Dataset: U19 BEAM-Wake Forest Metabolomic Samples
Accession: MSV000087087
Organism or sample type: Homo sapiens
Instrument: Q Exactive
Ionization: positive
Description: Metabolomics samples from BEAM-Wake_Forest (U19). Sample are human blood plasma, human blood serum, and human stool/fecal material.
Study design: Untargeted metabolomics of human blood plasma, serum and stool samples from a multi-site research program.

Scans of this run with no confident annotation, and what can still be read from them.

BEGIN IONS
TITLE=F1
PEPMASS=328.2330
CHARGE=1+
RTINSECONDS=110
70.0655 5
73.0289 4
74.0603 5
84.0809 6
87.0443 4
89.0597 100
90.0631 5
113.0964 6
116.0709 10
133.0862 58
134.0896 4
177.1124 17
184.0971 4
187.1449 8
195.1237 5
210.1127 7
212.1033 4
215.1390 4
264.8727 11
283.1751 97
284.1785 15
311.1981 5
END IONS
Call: Best ion formula, uncertain: C14H34NO7+. Confidence 0.70.
Ranked candidates for C14H30O7 [M+NH4]+: CCOCCOCCOCCOCCOCCOCCO: 38%; not listed: 62%
Peak assignments: 283.1751 C12H27O7+ loss of C2H7N; 195.1237 C8H19O5+; 177.1124 C8H17O4+; 133.0862 C6H13O3+; 113.0964 C7H13O+; 89.0597 C4H9O2+; 87.0443 C4H7O2+

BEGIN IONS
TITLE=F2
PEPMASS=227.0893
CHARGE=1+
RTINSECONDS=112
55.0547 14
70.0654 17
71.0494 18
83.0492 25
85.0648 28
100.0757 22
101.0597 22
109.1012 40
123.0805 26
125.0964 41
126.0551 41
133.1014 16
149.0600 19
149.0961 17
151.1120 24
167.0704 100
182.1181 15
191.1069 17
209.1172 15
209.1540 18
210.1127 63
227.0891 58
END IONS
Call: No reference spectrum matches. No formula scored well. Low-mass fragments fit 125.0964 C8H13O+, 101.0597 C5H9O2+, 85.0648 C5H9O+, 83.0492 C5H7O+, 71.0494 C4H7O+, 70.0654 C4H8N+, 55.0547 C4H7+. Often a marker: 70.0654 (proline immonium); isomers are possible.

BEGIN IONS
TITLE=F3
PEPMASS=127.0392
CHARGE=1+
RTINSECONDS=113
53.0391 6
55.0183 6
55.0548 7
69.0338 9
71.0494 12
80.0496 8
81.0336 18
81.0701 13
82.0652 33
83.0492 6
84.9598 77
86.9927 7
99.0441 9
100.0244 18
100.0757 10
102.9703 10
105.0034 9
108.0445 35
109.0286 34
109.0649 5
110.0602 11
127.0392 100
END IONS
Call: The ion is C6H7O3+. Much of the strong signal is not assigned to this ion.

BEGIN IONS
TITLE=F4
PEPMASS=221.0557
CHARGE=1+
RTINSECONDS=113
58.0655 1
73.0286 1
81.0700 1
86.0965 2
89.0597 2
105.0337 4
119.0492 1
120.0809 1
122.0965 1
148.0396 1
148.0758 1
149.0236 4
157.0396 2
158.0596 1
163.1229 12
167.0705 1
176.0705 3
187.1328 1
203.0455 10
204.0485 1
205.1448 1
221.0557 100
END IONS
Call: Best ion formula, uncertain: C10H9N2O4+. Confidence 0.61.
Ranked candidates for C10H8N2O4 [M+H]+: Orelline, O=c1cc[nH]c(-c2[nH]ccc(=O)c2O)c1O: 7%; O=c1cc[nH]c(-c2c(O)c(=O)ccn2O)c1 (in silico): 5%; not listed: 88%
Peak assignments: 221.0557 C10H9N2O4+ precursor; 203.0455 C10H7N2O3+ loss of H2O; 157.0396 C9H5N2O+ loss of CH2O2 + H2O; 149.0236 C8H5O3+ loss of C2H4N2O; 148.0396 C8H6NO2+ loss of C2H3NO2; 119.0492 C8H7O+; 105.0337 C7H5O+; 73.0286 C3H5O2+

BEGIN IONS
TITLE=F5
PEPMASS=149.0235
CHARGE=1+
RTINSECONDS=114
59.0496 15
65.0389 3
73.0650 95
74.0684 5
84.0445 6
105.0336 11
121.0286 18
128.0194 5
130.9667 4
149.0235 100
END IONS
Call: The ion is C8H5O3+. A better scan would help confirm this.

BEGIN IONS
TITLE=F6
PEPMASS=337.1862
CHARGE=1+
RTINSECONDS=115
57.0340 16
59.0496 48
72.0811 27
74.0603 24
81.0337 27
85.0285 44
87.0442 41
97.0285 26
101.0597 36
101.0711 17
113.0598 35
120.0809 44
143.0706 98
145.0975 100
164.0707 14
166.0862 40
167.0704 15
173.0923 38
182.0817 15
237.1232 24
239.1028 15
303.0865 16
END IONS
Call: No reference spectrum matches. No formula scored well. Low-mass fragments fit 173.0923 C7H13N2O3+, 145.0975 C6H13N2O2+, 143.0706 C7H11O3+, 120.0809 C8H10N+, 113.0598 C6H9O2+, 101.0711 C4H9N2O+, 101.0597 C5H9O2+, 97.0285 C5H5O2+, 87.0442 C4H7O2+, 85.0285 C4H5O2+, 81.0337 C5H5O+, 74.0603 C3H8NO+, 72.0811 C4H10N+, 59.0496 C3H7O+, 57.0340 C3H5O+. Often a marker: 120.0809 (phenylalanine immonium); isomers are possible.

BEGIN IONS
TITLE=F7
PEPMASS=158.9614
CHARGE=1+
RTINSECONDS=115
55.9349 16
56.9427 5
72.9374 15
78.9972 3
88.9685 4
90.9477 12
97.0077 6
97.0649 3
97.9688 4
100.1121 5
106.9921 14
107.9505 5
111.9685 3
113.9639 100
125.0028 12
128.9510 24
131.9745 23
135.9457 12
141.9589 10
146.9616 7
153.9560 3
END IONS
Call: Reads as inorganic or metal-containing ion. Confidence 0.80.

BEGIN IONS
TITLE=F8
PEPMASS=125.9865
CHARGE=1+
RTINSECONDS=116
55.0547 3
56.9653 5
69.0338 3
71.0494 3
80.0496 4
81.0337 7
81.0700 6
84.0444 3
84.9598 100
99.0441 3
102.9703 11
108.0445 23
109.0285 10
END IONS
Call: Probably not a sample metabolite as such: calcium adduct ion, CaC3H4NO2+. Confidence 0.65.

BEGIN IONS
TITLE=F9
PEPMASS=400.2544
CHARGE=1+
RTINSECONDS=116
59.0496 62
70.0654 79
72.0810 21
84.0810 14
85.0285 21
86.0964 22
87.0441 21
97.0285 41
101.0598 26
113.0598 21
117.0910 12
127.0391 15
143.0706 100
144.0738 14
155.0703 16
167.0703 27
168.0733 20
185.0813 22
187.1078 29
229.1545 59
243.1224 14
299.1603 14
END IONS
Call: Best ion formula, uncertain: C17H38NO9+. Confidence 0.68.
Peak assignments: 185.0813 C9H13O4+; 167.0703 C9H11O3+; 155.0703 C8H11O3+; 143.0706 C7H11O3+; 127.0391 C6H7O3+; 117.0910 C6H13O2+; 113.0598 C6H9O2+; 101.0598 C5H9O2+; 97.0285 C5H5O2+; 87.0441 C4H7O2+; 85.0285 C4H5O2+; 59.0496 C3H7O+

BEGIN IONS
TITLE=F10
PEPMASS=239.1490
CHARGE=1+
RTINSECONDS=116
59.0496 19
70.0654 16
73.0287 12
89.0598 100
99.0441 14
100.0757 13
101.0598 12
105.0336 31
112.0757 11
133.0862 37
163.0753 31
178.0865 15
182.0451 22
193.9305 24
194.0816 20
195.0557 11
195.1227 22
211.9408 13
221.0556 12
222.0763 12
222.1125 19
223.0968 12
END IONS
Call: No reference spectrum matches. No formula scored well. Low-mass fragments fit 133.0862 C6H13O3+, 112.0757 C6H10NO+, 100.0757 C5H10NO+, 89.0598 C4H9O2+, 70.0654 C4H8N+, 59.0496 C3H7O+. Often a marker: 133.0862 (polyethylene glycol unit), 89.0598 (polyethylene glycol unit), 70.0654 (proline immonium); isomers are possible.

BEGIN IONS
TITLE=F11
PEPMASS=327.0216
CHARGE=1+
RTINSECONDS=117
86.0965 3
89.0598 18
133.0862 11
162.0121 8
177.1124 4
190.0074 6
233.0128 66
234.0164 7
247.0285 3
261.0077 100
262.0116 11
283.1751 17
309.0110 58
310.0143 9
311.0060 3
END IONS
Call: Tentatively Hirudonucleodisulfide b, CSc1c(C(O)CO)sc2nc3[nH]c(=O)[nH]c(=O)c3nc12 (C11H10N4O4S2, [M+H]+). Likely class: Pteridines and derivatives. Confidence 0.60.
Ranked candidates for C11H10N4O4S2 [M+H]+: Hirudonucleodisulfide b, CSc1c(C(O)CO)sc2nc3[nH]c(=O)[nH]c(=O)c3nc12: 60%; not listed: 40%
Peak assignments: 309.0110 C11H9N4O3S2+ loss of H2O; 233.0128 C9H5N4O2S+ loss of C2H6O2S; 162.0121 C7H4N3S+

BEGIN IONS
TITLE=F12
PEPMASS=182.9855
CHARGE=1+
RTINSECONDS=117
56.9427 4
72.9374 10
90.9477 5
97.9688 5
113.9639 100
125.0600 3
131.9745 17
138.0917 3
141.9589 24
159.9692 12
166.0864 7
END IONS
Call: Reads as inorganic or metal-containing ion. Confidence 0.80.

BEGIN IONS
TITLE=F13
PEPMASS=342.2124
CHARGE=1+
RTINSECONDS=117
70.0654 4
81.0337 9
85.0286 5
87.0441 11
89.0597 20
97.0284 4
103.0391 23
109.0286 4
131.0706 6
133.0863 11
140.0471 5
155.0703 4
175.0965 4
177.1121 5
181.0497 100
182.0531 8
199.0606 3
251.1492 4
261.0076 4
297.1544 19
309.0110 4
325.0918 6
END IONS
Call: Best ion formula, uncertain: C14H32NO8+. Confidence 0.67.
Peak assignments: 297.1544 C12H25O8+ loss of C2H7N; 251.1492 C11H23O6+ loss of C3H9NO2; 181.0497 C9H9O4+; 177.1121 C8H17O4+; 175.0965 C8H15O4+; 155.0703 C8H11O3+; 133.0863 C6H13O3+; 131.0706 C6H11O3+; 109.0286 C6H5O2+; 103.0391 C4H7O3+; 89.0597 C4H9O2+; 87.0441 C4H7O2+; 85.0286 C4H5O2+; 81.0337 C5H5O+

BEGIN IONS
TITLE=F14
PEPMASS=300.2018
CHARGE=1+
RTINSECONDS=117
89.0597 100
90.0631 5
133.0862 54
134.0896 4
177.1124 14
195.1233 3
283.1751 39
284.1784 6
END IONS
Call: Likely Hexaethylene glycol, OCCOCCOCCOCCOCCOCCO (C12H26O7, [M+NH4]+). Likely class: Organooxygen compounds. Confidence 0.71.
Ranked candidates for C12H26O7 [M+NH4]+: Hexaethylene glycol, OCCOCCOCCOCCOCCOCCO: 71%; not listed: 29%
Peak assignments: 283.1751 C12H27O7+ loss of NH3; 133.0862 C6H13O3+ (*CCOCCOCCO); 89.0597 C4H9O2+ (*CCOCCO)

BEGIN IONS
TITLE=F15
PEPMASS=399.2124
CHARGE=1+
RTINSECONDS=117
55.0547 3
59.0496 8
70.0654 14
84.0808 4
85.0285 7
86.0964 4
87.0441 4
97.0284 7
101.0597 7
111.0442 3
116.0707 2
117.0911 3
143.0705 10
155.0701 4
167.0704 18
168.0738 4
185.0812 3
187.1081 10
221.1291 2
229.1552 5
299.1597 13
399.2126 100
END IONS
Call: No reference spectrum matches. Tentative formulas, best first: C19H31N2O7+ (score 0.77, explains 100%). If C19H31N2O7+: main product ions: 299.1597 C14H23N2O5+, 229.1552 C11H21N2O3+, 221.1291 C12H17N2O2+, 187.1081 C8H15N2O3+, 185.0812 C9H13O4+, 167.0704 C9H11O3+, 155.0701 C8H11O3+, 143.0705 C7H11O3+, 117.0911 C6H13O2+, 116.0707 C5H10NO2+, 111.0442 C6H7O2+, 101.0597 C5H9O2+, 97.0284 C5H5O2+, 87.0441 C4H7O2+, 86.0964 C5H12N+, 85.0285 C4H5O2+, 84.0808 C5H10N+, 70.0654 C4H8N+, 59.0496 C3H7O+, 55.0547 C4H7+.

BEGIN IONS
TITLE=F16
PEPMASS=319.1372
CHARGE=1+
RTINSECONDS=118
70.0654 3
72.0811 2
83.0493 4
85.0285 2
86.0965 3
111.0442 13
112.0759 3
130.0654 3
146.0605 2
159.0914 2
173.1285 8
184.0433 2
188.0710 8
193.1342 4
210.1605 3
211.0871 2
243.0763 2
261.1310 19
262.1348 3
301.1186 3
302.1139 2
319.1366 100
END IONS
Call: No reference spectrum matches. No formula scored well. Low-mass fragments fit 173.1285 C8H17N2O2+, 159.0914 C10H11N2+, 130.0654 C9H8N+, 112.0759 C6H10NO+, 111.0442 C6H7O2+, 86.0965 C5H12N+, 85.0285 C4H5O2+, 83.0493 C5H7O+, 72.0811 C4H10N+, 70.0654 C4H8N+. Often a marker: 130.0654 (indole methylene); isomers are possible.

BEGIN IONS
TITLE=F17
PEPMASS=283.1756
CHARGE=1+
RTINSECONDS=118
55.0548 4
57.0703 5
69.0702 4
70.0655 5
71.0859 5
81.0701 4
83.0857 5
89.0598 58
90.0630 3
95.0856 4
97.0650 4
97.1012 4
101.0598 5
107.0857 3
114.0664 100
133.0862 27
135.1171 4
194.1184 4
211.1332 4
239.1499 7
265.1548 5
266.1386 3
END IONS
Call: Best ion formula, uncertain: C12H27O7+.

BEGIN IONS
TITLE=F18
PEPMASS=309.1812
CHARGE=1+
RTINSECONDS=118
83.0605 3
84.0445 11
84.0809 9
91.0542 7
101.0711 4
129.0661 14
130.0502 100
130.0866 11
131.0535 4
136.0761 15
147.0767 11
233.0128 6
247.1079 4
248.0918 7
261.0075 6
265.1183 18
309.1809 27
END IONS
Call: Likely formula C16H24N2O4 ([M+H]+, ion C16H25N2O4+). Likely class: Carboxylic acids and derivatives. Confidence 0.79.
Peak assignments: 309.1809 C16H25N2O4+ precursor; 265.1183 C13H17N2O4+ loss of C3H8; 147.0767 C5H11N2O3+; 136.0761 C8H10NO+; 130.0866 C6H12NO2+; 130.0502 C5H8NO3+; 129.0661 C5H9N2O2+; 91.0542 C7H7+; 84.0809 C5H10N+; 84.0445 C4H6NO+

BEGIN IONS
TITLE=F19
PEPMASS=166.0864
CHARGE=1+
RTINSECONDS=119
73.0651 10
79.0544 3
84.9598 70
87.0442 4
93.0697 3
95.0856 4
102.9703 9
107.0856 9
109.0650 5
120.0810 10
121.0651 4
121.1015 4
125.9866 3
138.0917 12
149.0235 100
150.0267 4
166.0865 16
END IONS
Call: The ion is C9H12NO2+. A better scan would help confirm this. Much of the strong signal is not assigned to this ion.

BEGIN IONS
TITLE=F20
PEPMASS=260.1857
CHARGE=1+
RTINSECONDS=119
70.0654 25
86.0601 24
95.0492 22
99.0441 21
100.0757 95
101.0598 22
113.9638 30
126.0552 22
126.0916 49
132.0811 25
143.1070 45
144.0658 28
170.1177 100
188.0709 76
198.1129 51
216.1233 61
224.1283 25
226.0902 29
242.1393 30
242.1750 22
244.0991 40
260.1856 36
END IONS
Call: Best ion formula, uncertain: C13H26NO4+. Confidence 0.78.
Peak assignments: 260.1856 C13H26NO4+ precursor; 242.1750 C13H24NO3+ loss of H2O; 216.1233 C10H18NO4+ loss of C3H8; 198.1129 C10H16NO3+ loss of C3H10O; 170.1177 C9H16NO2+ loss of C4H10O2; 144.0658 C6H10NO3+; 143.1070 C8H15O2+; 132.0811 C9H10N+; 126.0916 C7H12NO+; 126.0552 C6H8NO2+; 101.0598 C5H9O2+; 100.0757 C5H10NO+; 99.0441 C5H7O2+; 95.0492 C6H7O+; 86.0601 C4H8NO+; 70.0654 C4H8N+

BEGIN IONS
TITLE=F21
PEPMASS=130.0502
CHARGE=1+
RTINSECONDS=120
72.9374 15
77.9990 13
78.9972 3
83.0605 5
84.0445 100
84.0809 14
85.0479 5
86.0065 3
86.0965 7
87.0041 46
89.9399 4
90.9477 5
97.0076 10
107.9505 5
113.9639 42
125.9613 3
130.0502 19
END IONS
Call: The ion is C5H8NO3+. Possibly formed in the source. Much of the strong signal is not assigned to this ion.

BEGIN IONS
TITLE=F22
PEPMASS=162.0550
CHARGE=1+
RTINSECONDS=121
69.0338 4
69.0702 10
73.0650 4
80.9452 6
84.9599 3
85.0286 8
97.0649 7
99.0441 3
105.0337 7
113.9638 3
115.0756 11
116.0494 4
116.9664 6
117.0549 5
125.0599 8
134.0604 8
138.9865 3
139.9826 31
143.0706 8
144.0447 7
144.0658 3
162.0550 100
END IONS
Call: Best ion formula, uncertain: C9H8NO2+.
